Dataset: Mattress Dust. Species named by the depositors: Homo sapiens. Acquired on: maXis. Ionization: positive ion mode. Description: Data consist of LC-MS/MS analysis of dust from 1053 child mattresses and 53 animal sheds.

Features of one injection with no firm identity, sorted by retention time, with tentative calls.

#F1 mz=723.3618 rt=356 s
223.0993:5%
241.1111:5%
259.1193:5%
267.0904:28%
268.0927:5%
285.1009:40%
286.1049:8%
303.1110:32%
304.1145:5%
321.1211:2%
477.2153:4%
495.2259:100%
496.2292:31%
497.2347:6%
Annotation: No confident formula. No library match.

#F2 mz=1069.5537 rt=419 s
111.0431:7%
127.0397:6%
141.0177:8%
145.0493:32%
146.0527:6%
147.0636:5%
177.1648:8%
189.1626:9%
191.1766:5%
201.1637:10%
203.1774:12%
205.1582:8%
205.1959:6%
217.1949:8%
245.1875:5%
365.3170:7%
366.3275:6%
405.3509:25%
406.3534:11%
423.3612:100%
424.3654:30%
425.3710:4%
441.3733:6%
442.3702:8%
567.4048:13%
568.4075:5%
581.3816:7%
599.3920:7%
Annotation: Likely Soyasaponin bg, CC1=C(O)C(=O)CC(OC2CC(C)(C)CC3C4=CCC5C6(C)CCC(OC7OC(C(=O)O)C(O)C(O)C7OC7OC(CO)C(O)C(O)C7OC7OC(C)C(O)C(O)C7O)C(C)(CO)C6CCC5(C)C4(C)CCC23C)O1 or a close isomer (C54H84O21, [M+H]+). Confidence 0.71.
Peak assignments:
111.0431 C6H7O2+
127.0397 C6H7O3+
141.0177 C6H5O4+
145.0493 C6H9O4+
147.0636 C6H11O4+
177.1648 C13H21+
189.1626 C14H21+
201.1637 C15H21+
203.1774 C15H23+
205.1582 C14H21O+
205.1959 C15H25+
217.1949 C16H25+
245.1875 C17H25O+
365.3170 C27H41+
405.3509 C30H45+
423.3612 C30H47O+
441.3733 C30H49O2+
599.3920 C36H55O7+
Candidates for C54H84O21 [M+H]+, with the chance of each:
Soyasaponin bg, CC1=C(O)C(=O)CC(OC2CC(C)(C)CC3C4=CCC5C6(C)CCC(OC7OC(C(=O)O)C(O)C(O)C7OC7OC(CO)C(O)C(O)C7OC7OC(C)C(O)C(O)C7O)C(C)(CO)C6CCC5(C)C4(C)CCC23C)O1: 0.71
none of these: 0.29

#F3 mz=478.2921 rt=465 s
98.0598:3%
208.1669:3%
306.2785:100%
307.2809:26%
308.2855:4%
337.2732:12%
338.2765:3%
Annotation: Tentatively GP-NAE 18:2, CCCCCC=CCC=CCCCCCCCC(=O)NCCOP(=O)(O)OCC(O)CO or a related isomer (C23H44NO7P, [M+H]+). Likely class: Glycerophospholipids. Confidence 0.55.
Peak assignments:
306.2785 C20H36NO+
337.2732 C21H37O3+
Candidates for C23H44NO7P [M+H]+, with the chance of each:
GP-NAE 18:2, CCCCCC=CCC=CCCCCCCCC(=O)NCCOP(=O)(O)OCC(O)CO: 0.55
none of these: 0.45

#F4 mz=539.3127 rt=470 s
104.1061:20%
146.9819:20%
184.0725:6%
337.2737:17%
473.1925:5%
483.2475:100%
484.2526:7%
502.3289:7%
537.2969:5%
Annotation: Mass differences fit C4H8 to 483.2475. Low-mass fragments fit 104.1061 C5H14NO+. Commonly read as 104.1061 (choline), though other structures fit. No confident formula. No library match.

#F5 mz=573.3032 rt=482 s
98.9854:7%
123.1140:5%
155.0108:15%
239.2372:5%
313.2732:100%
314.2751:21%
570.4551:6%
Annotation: Probably LPI 16:0, C25H49O12P, as [M+H]+. Confidence 0.89.
Peak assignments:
98.9854 H4O4P+
239.2372 C16H31O+
313.2732 C19H37O3+

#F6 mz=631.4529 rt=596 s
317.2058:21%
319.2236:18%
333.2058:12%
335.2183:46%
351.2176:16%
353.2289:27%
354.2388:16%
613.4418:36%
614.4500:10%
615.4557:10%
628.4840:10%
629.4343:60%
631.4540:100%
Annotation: Mass differences fit H2O to 613.4418. Candidate ion formulas, none certain: C36H64NaO7+ 0.73. Top candidate: [M+Na]+ of C36H64O7. If C36H64NaO7+: main product ions: 613.4418 C36H62NaO6+, 317.2058 C18H30NaO3+. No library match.

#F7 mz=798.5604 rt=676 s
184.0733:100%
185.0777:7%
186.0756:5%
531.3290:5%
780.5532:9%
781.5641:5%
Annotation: Ion C44H81NO9P+, likely [M+H]+ of C44H80NO9P; structure open. Confidence 0.88.
Peak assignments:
780.5532 C44H79NO8P+ (H2O lost)

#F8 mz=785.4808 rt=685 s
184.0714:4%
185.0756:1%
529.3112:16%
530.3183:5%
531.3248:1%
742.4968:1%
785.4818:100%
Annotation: [M+Na]+ of C43H70O11, probably CCC(C(=O)O)C1OC(C(C)C(O)C(C)C(=O)C(CC)C2OC3(C=CC(=O)C4(CCC(C)(C5CCC(O)(CC)C(C)O5)O4)O3)C(C)CC2C)C(C)CC1C. Confidence 0.83.
Candidates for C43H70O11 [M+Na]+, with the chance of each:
CCC(C(=O)O)C1OC(C(C)C(O)C(C)C(=O)C(CC)C2OC3(C=CC(=O)C4(CCC(C)(C5CCC(O)(CC)C(C)O5)O4)O3)C(C)CC2C)C(C)CC1C: 0.83
none of these: 0.17
